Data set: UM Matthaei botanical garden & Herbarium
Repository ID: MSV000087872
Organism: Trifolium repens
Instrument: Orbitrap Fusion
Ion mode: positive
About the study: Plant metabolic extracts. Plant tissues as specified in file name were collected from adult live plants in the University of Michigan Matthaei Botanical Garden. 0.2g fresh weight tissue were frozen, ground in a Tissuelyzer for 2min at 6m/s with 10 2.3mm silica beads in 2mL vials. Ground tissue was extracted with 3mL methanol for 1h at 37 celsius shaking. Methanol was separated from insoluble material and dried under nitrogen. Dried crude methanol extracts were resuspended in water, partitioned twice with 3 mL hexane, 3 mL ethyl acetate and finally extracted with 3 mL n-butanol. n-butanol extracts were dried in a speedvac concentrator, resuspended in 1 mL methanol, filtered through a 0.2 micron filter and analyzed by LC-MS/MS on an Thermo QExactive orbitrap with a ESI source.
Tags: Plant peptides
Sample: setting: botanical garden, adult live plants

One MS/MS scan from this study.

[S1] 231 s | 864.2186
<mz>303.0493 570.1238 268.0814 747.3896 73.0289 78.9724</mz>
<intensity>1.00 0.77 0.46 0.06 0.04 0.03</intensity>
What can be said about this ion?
Peaks explained: 570.1238 C27H24NO13+, 303.0493 C15H11O7+. Ion formula probably C38H42NO22+. Likely class: Flavonoids.
Possible structures for C38H41NO22 [M+H]+ (probability): O=C(OCC1OC(Oc2cc(-c3oc4cc(O)cc(O)c4c(=O)c3OC3OC(CO)C(O)C(O)C3OC3OCC(O)C(O)C3O)ccc2O)C(O)C(O)C1O)c1cccnc1, p=42%; other, p=58%
